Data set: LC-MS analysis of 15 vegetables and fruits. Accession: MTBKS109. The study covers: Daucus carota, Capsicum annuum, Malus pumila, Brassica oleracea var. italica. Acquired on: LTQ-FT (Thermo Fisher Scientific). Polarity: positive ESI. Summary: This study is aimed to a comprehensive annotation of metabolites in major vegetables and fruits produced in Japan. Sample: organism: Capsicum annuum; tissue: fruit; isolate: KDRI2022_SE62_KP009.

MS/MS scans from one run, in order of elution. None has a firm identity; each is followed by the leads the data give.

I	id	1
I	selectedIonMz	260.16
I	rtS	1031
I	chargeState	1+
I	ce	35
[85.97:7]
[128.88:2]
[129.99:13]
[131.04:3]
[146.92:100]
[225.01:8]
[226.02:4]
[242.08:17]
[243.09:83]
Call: Ion formula probably C11H22N3O4+. The call may need more than this one scan.

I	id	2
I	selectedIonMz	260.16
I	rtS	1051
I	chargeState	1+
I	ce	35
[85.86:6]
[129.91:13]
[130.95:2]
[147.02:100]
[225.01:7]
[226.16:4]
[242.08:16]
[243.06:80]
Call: Ion formula probably C11H22N3O4+. The call may need more than this one scan.

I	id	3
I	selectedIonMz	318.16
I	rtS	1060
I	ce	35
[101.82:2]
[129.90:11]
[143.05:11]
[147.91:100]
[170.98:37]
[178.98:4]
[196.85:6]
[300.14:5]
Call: Ion formula probably C13H24N3O6+. The call may need more than this one scan.

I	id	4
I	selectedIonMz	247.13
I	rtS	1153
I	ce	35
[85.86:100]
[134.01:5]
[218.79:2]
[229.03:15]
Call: Ion formula probably C10H19N2O5+. The call may need more than this one scan.

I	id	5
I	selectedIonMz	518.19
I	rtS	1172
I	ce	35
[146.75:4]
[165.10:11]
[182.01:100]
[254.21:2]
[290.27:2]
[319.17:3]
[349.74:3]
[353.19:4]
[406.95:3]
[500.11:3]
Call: Ion formula probably C22H32NO13+. The call may need more than this one scan.

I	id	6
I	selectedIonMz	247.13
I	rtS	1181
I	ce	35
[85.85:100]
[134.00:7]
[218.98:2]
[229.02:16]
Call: Ion formula probably C10H19N2O5+. The call may need more than this one scan.

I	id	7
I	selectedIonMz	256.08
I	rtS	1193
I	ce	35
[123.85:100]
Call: Ion formula probably C11H14NO6+. The call may need more than this one scan.

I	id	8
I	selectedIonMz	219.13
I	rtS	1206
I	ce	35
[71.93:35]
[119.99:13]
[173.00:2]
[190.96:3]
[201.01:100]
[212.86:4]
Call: Ion formula probably C9H19N2O4+. The call may need more than this one scan.
